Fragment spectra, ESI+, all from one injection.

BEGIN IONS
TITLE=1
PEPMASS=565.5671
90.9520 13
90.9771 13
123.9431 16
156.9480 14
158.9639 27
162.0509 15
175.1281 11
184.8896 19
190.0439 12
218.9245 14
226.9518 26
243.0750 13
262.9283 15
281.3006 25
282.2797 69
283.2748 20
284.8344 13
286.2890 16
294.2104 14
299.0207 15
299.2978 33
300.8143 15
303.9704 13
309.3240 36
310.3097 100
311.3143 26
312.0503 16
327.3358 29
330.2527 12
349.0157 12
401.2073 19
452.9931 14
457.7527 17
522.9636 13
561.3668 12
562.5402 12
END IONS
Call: Ion formula probably C36H73N2O2+. Some main peaks are unassigned, so the spectrum may be mixed. RT 10.9 min.

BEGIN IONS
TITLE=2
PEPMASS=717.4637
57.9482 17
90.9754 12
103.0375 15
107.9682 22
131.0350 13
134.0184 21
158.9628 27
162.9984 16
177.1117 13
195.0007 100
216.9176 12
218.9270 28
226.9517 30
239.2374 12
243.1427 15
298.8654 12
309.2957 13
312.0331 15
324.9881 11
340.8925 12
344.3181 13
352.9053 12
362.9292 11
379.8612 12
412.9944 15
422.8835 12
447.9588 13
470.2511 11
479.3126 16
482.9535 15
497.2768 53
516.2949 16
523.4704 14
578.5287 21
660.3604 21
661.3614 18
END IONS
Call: Fragments with one fitting formula: 103.0375 C4H7O3+. RT 11.3 min.

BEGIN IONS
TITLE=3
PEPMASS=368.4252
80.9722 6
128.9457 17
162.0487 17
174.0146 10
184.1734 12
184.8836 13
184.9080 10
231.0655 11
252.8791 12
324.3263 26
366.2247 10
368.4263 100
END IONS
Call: Ion formula probably C25H54N+. Some main peaks are unassigned, so the spectrum may be mixed. RT 12.1 min.

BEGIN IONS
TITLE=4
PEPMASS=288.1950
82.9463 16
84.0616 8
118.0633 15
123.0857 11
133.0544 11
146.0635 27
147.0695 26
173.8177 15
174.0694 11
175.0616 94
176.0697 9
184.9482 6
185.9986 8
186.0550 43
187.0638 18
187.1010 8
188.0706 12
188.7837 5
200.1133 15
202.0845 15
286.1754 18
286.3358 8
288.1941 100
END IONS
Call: The ion is C18H26NO2+. RT 13.0 min.

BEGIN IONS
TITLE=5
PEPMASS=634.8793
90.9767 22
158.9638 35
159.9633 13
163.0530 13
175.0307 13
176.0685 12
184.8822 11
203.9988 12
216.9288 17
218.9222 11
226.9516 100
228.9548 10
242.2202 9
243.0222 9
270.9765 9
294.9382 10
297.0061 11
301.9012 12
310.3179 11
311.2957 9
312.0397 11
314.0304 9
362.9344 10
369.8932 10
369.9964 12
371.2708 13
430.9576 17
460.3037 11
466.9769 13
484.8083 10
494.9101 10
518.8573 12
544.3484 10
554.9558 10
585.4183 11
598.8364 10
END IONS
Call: Reads as inorganic or metal-containing ion. This scan alone may not settle the call. RT 13.1 min.

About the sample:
Organism listed for the study: Homo sapiens
MS platform: maXis
Preparation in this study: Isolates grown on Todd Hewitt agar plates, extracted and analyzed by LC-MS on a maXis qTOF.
Sample: medium: Todd Hewitt agar; material: clinical isolate from cystic fibrosis patient
Data set: CF Strains Todd Hewitt Agar
